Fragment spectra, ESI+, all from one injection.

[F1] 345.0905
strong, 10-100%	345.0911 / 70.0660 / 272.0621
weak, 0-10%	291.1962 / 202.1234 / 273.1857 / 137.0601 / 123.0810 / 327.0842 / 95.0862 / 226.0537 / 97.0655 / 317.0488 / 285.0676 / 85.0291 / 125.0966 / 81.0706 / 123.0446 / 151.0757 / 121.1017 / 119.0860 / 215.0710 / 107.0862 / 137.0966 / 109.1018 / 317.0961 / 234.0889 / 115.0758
Precursor loses CO to 317.0961. Small ions: 125.0966 C8H13O+, 123.0810 C8H11O+, 123.0446 C7H7O2+, 121.1017 C9H13+, 119.0860 C9H11+, 115.0758 C6H11O2+, 109.1018 C8H13+, 107.0862 C8H11+, 97.0655 C6H9O+, 95.0862 C7H11+, 85.0291 C4H5O2+, 81.0706 C6H9+, 70.0660 C4H8N+. Observed at 732 s.

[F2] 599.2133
strong, 10-100%	355.1183 [C20H19O6+] / 181.0500 [C9H9O4+] / 327.1234 [C19H19O5+] / 313.1078 [C18H17O5+] / 341.1027 [C19H17O6+] / 373.1289 [C20H21O7+] / 151.0394 [C8H7O3+] / 153.0550 [C8H9O3+] / 167.0707 [C9H11O3+] / 253.0862 [C16H13O3+] / 385.1290 [C21H21O7+] / 357.1340 [C20H21O6+] / 209.0816 [C11H13O4+] / 295.0976 [C18H15O4+] / 345.1340 [C19H21O6+] / 179.0707 [C10H11O3+] / 323.0924 [C19H15O5+]
weak, 0-10%	325.1075 [C19H17O5+] / 342.1091 / 353.1025 [C20H17O6+] / 324.0997 / 125.0604 [C7H9O2+] / 137.0600 [C8H9O2+] / 285.1135 [C17H17O4+] / 203.0703 [C12H11O3+] / 281.0814 [C17H13O4+] / 177.0551 [C10H9O3+] / 267.1024 [C17H15O3+]
Ion formula probably C31H35O12+. Observed at 733 s.

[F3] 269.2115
strong, 10-100%	81.0707 [C6H9+] / 95.0862 [C7H11+] / 123.0810 [C8H11O+] / 109.1018 [C8H13+] / 97.0654 [C6H9O+] / 123.1173 [C9H15+] / 121.1016 [C9H13+] / 113.0602 [C6H9O2+] / 205.1229 / 107.0861 [C8H11+] / 153.0550 / 93.0705 [C7H9+] / 191.1073 / 109.0654 [C7H9O+] / 233.1178 / 145.1016 [C11H13+] / 137.1330 [C10H17+] / 135.1173 [C10H15+] / 159.1173 / 205.0865 / 163.1122 / 69.0708 [C5H9+] / 209.1181 / 149.0966 / 223.0969 / 207.1021 / 151.0756 / 165.0914
Composition C16H29O3+; not identified further. This scan alone may not settle the call. Observed at 740 s.

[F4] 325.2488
strong, 10-100%	273.1855 / 144.0812 [C10H10N+] / 133.1016 [C10H13+] / 255.1750 / 95.0862 [C7H11+] / 109.1018 [C8H13+] / 81.0707 [C6H9+] / 147.1173 [C11H15+] / 290.2122 [C18H28NO2+ loss of H2O + NH3] / 175.1123 [C12H15O+] / 161.0965 [C11H13O+] / 121.1016 [C9H13+] / 93.0706 [C7H9+] / 272.2015 [C18H26NO+ loss of 2 H2O + NH3] / 107.0861 [C8H11+] / 119.0861 [C9H11+] / 135.1173 [C10H15+] / 145.1016 [C11H13+] / 237.1645 / 291.1958 / 123.0811 [C8H11O+] / 151.1121 [C10H15O+] / 111.0811 [C7H11O+] / 227.1798 [C17H23+ loss of CH10N2O3] / 105.0704 [C8H9+] / 289.1809 / 109.0654 [C7H9O+] / 171.1172 [C13H15+]
Ion formula probably C18H33N2O3+. This spectrum alone may not be enough to confirm it. Observed at 745 s.

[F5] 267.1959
strong, 10-100%	123.0809 [C8H11O+] / 221.1291 / 95.0862 [C7H11+] / 137.0965 [C9H13O+] / 113.0602 [C6H9O2+] / 133.1016 [C10H13+] / 109.1017 [C8H13+] / 249.1853 [C16H25O2+ loss of H2O] / 121.1017 [C9H13+] / 99.0447 [C5H7O2+] / 81.0707 [C6H9+] / 203.1438 [C14H19O+ loss of C2H8O2] / 109.0653 [C7H9O+] / 231.1388 / 161.1328 [C12H17+] / 69.0707 [C5H9+] / 135.1173 [C10H15+] / 107.0860 [C8H11+] / 119.0860 [C9H11+] / 249.1490 / 97.0655 [C6H9O+] / 93.0705 [C7H9+] / 209.1178 [C12H17O3+ loss of C4H10] / 179.1071 [C11H15O2+ loss of C5H12O] / 145.1017 [C11H13+] / 123.1172 [C9H15+] / 163.1119 [C11H15O+] / 98.9848
Likely formula C16H26O3 ([M+H]+, ion C16H27O3+). Observed at 758 s.

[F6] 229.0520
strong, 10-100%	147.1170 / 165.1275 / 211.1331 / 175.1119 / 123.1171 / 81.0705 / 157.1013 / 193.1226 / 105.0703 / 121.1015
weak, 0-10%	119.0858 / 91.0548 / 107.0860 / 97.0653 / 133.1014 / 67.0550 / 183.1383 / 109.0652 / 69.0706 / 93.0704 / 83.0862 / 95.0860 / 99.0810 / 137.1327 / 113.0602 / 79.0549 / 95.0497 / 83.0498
Small ions: 121.1015 C9H13+, 119.0858 C9H11+, 107.0860 C8H11+, 105.0703 C8H9+, 91.0548 C7H7+, 81.0705 C6H9+. Observed at 769 s.

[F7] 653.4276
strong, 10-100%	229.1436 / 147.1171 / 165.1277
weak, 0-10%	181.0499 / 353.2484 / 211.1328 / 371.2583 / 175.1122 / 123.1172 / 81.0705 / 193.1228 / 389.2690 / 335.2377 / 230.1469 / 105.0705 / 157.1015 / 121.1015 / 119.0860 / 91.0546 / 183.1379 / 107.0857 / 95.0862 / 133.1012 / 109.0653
Candidate ion formulas, none certain: C36H61O10+ (score 0.72, explains 97%). If right, neutral C36H60O10, [M+H]+. Under C36H61O10+: assigned ions: 371.2583 C24H35O3+, 353.2484 C24H33O2+, 229.1436 C12H21O4+, 211.1328 C12H19O3+, 181.0499 C9H9O4+, 165.1277 C11H17O+, 147.1171 C11H15+. Observed at 770 s.

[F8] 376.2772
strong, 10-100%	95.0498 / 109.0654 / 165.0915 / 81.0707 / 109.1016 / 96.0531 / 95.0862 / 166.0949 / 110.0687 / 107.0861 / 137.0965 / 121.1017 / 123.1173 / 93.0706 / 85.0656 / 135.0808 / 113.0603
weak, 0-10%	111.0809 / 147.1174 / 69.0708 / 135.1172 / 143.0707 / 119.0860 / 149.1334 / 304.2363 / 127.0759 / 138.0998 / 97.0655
Small ions: 149.1334 C11H17+, 147.1174 C11H15+, 135.1172 C10H15+, 127.0759 C7H11O2+, 123.1173 C9H15+, 121.1017 C9H13+, 119.0860 C9H11+, 113.0603 C6H9O2+, 111.0809 C7H11O+, 109.1016 C8H13+, 109.0654 C7H9O+, 107.0861 C8H11+, 97.0655 C6H9O+, 95.0862 C7H11+, 95.0498 C6H7O+, 93.0706 C7H9+, 85.0656 C5H9O+, 81.0707 C6H9+, 69.0708 C5H9+. Observed at 777 s.

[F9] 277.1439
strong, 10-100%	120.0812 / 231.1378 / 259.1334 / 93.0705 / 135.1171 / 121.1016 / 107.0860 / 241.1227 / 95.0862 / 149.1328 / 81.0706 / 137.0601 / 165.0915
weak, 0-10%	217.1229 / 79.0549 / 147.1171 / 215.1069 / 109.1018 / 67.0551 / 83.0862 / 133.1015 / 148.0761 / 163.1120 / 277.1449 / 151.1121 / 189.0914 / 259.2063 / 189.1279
Precursor loses H2O to 259.1334, 2 H2O to 241.1227. Small ions: 149.1328 C11H17+, 147.1171 C11H15+, 135.1171 C10H15+, 133.1015 C10H13+, 121.1016 C9H13+, 120.0812 C8H10N+, 109.1018 C8H13+, 107.0860 C8H11+, 95.0862 C7H11+, 93.0705 C7H9+, 83.0862 C6H11+, 81.0706 C6H9+, 79.0549 C6H7+, 67.0551 C5H7+. Observed at 780 s.

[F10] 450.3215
strong, 10-100%	355.2637 [C24H35O2+ loss of C2H9NO3] / 337.2532 [C24H33O+] / 137.0462 / 159.1172 [C12H15+] / 161.1328 [C12H17+] / 173.1329 [C13H17+] / 319.2425 [C24H31+] / 147.1172 [C11H15+]
weak, 0-10%	121.1016 [C9H13+] / 81.0707 [C6H9+] / 373.2745 [C24H37O3+ loss of C2H7NO2] / 213.1640 [C16H21+] / 135.1172 [C10H15+] / 107.0860 [C8H11+] / 145.1014 [C11H13+] / 95.0862 [C7H11+] / 199.1487 [C15H19+] / 109.1018 [C8H13+] / 207.1385 [C13H19O2+] / 356.2678 / 195.1385 [C12H19O2+] / 133.1018 [C10H13+] / 97.0653 [C6H9O+] / 185.1330 [C14H17+] / 175.1485 [C13H19+] / 149.1328 [C11H17+] / 193.1226 [C12H17O2+] / 227.1797 [C17H23+]
Likely formula C26H40O5 ([M+NH4]+, ion C26H44NO5+). Likely class: Steroids and steroid derivatives. Observed at 794 s.
Structure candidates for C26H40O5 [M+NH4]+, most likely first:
  CC(=O)OC1CCC2(C)C(CC(=O)C3C2CCC2(C)C(C(C)CCC(=O)O)CCC32)C1: 10%
  CC(=O)OC1CCC2(C)C(C1)C(=O)CC1C2CCC2(C)C(C(C)CCC(=O)O)CCC12 (in silico): 4%
  other: 86%

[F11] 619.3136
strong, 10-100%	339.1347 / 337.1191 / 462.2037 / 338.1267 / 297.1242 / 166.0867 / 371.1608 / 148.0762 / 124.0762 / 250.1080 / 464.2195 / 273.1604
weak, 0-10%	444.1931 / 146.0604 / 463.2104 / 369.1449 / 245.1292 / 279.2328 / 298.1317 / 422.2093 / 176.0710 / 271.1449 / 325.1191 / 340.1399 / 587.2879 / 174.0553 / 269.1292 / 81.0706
Small ions: 124.0762 C7H10NO+, 81.0706 C6H9+. Observed at 798 s.

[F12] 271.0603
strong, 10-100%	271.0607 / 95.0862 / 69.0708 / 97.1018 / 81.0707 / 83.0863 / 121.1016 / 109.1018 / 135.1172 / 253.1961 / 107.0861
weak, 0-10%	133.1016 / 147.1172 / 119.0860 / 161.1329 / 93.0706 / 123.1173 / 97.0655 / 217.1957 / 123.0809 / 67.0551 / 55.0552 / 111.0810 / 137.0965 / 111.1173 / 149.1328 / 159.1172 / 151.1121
Small ions: 97.0655 C6H9O+, 93.0706 C7H9+, 83.0863 C6H11+, 81.0707 C6H9+, 69.0708 C5H9+, 67.0551 C5H7+, 55.0552 C4H7+. Observed at 799 s.

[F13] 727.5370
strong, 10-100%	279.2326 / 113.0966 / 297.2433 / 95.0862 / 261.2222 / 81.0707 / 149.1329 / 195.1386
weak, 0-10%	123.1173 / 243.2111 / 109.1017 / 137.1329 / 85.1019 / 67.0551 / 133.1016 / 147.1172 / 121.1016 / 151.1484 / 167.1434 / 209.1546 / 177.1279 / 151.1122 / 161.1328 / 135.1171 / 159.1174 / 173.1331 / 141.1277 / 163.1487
Candidate ion formulas, none certain: C41H75O10+ (score 0.75, explains 100%). If right, neutral C41H74O10, [M+H]+. Under C41H75O10+: peaks explained: 297.2433 C18H33O3+, 279.2326 C18H31O2+, 261.2222 C18H29O+, 243.2111 C18H27+, 195.1386 C12H19O2+, 149.1329 C11H17+, 147.1172 C11H15+, 137.1329 C10H17+, 133.1016 C10H13+, 123.1173 C9H15+, 121.1016 C9H13+, 113.0966 C7H13O+, 109.1017 C8H13+, 95.0862 C7H11+, 85.1019 C6H13+, 81.0707 C6H9+, 67.0551 C5H7+. Observed at 803 s.

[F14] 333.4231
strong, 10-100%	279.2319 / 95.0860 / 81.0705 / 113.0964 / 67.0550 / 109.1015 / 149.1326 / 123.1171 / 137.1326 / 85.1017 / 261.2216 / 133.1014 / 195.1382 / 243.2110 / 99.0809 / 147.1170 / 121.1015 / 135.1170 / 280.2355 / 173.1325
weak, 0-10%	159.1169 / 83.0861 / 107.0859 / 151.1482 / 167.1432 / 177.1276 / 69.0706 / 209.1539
Small ions: 133.1014 C10H13+, 123.1171 C9H15+, 121.1015 C9H13+, 109.1015 C8H13+, 107.0859 C8H11+, 99.0809 C6H11O+, 95.0860 C7H11+, 85.1017 C6H13+, 83.0861 C6H11+, 81.0705 C6H9+, 69.0706 C5H9+, 67.0550 C5H7+. Observed at 807 s.

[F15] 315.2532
strong, 10-100%	95.0861 [C7H11+] / 81.0706 [C6H9+] / 279.2324 [C18H31O2+ loss of 2 H2O] / 113.0965 [C7H13O+] / 67.0551 [C5H7+] / 109.1016 [C8H13+] / 85.1018 [C6H13+] / 123.1172 [C9H15+] / 149.1328 [C11H17+] / 137.1328 [C10H17+] / 133.1015 [C10H13+] / 121.1016 [C9H13+] / 261.2218 [C18H29O+ loss of 3 H2O] / 147.1171 [C11H15+] / 173.1328 [C13H17+] / 135.1171 [C10H15+] / 99.0810 [C6H11O+] / 243.2112 [C18H27+ loss of H8O4] / 107.0860 [C8H11+] / 93.0705 [C7H9+] / 83.0862 [C6H11+] / 159.1171 [C12H15+] / 69.0707 [C5H9+] / 167.1434 [C11H19O+] / 195.1383 / 97.1018 [C7H13+] / 151.1121 [C10H15O+] / 71.0864 [C5H11+]
Likely formula C18H34O4 ([M+H]+, ion C18H35O4+). Likely class: Fatty Acyls. Observed at 812 s.

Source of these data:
Organism or sample type: Mus musculus
Acquired on: Q-Exactive
Study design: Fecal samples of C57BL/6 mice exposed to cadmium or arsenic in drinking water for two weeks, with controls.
Method: nanoLC Q-Exactive positive DDA
Medium: drinking water
Material: feces
Strain: C57BL/6
Time: 2 weeks exposure
Study: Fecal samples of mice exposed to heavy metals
